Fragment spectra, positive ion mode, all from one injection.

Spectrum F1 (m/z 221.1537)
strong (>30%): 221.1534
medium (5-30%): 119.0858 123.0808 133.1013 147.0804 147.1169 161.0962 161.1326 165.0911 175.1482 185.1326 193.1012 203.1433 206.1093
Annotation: Main product ions: 203.1433 C14H19O+, 161.1326 C12H17+, 161.0962 C11H13O+, 119.0858 C9H11+. The ion is C14H21O2+. It comes off at 11.5 min.

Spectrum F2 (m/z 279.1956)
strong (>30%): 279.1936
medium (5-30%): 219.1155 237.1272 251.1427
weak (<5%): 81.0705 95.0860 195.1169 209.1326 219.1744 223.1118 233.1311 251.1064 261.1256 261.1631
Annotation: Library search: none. No formula scored well. Mass differences fit C2H4O2 to 219.1744. Small ions: 95.0860 C7H11+, 81.0705 C6H9+. It comes off at 11.5 min.

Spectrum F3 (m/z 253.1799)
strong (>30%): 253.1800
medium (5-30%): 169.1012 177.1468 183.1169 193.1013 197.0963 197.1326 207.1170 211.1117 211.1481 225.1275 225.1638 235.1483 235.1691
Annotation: The ion is C15H25O3+. It comes off at 11.5 min.

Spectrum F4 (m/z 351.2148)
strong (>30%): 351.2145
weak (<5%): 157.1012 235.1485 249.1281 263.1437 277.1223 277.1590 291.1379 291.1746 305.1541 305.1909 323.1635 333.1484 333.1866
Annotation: Likely calcium adduct ion: CaC18H35N2S+. It comes off at 11.6 min.

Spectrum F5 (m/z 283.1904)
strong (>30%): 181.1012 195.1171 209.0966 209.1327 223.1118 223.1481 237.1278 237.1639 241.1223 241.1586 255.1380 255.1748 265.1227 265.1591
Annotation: Best ion formula, uncertain: C16H27O4+. The call may need more than this one scan. It comes off at 11.6 min.

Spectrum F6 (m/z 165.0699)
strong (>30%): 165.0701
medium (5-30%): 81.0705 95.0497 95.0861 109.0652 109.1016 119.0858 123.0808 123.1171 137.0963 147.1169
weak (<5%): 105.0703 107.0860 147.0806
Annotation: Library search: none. No formula scored well. It comes off at 11.7 min.

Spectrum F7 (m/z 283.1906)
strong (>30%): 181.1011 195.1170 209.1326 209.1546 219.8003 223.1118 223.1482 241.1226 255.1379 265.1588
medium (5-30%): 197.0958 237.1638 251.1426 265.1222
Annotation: Best ion formula, uncertain: C16H27O4+. The call may need more than this one scan. It comes off at 11.8 min.

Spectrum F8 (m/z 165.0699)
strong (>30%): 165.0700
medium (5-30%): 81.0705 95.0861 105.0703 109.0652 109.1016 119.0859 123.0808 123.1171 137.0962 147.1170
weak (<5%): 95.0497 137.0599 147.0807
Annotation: Best ion formula, uncertain: C13H9+. Possibly formed in the source. It comes off at 11.8 min.

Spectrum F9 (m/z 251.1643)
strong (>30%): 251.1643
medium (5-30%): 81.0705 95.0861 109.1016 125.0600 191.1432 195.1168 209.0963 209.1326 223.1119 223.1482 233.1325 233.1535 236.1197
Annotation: Assigned ions: 233.1535 C15H21O2+, 125.0600 C7H9O2+, 95.0861 C7H11+. The ion is C15H23O3+. It comes off at 11.8 min.

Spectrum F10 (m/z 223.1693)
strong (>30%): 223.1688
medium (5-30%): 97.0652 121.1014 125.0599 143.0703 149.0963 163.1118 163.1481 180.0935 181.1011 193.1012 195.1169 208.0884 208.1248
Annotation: Fragments: 163.1481 C12H19+, 163.1118 C11H15O+, 149.0963 C10H13O+, 125.0599 C7H9O2+, 121.1014 C9H13+, 97.0652 C6H9O+. Best ion formula, uncertain: C14H23O2+. It comes off at 11.8 min.

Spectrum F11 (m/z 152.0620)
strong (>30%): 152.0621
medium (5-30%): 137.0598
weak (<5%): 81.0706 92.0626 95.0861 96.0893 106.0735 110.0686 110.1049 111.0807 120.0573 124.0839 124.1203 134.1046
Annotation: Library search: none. No formula scored well. It comes off at 11.8 min.

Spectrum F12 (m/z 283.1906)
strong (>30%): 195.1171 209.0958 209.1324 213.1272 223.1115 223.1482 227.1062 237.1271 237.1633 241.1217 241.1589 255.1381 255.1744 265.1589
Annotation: Best ion formula, uncertain: C16H27O4+. This ion alone may not settle the call. It comes off at 11.9 min.

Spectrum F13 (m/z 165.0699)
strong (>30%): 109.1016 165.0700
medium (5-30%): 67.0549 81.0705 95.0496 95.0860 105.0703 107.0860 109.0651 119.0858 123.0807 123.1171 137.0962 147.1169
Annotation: Best ion formula, uncertain: C13H9+. Possibly formed in the source. It comes off at 11.9 min.

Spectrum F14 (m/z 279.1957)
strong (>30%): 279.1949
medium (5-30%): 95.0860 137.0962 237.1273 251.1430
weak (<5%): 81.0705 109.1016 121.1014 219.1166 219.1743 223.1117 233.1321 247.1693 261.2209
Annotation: Peaks explained: 137.0962 C9H13O+, 109.1016 C8H13+, 95.0860 C7H11+. Best ion formula, uncertain: C17H27O3+. It comes off at 11.9 min.

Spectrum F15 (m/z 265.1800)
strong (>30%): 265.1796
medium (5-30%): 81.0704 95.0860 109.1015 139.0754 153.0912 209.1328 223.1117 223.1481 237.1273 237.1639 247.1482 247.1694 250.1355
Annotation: Best ion formula, uncertain: C16H25O3+. This scan alone may not settle the call. It comes off at 11.9 min.

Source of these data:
Listed for the study as a whole: Synechococcus, environmental samples
Mass spectrometer: Orbitrap QExactive HF
Study design: Interlaboratory comparison of LC-MS/MS analysis of marine dissolved organic matter and algal extracts. Samples include algal extract, a marine DOM mixture, and their mixtures at different ratios, with blanks and QC.
Preparation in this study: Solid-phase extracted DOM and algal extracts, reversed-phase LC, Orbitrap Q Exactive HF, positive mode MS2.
Sample metadata: material: mixture of algal extract and marine DOM
Title: DOM Interlab-LCMS 2021 - lab15
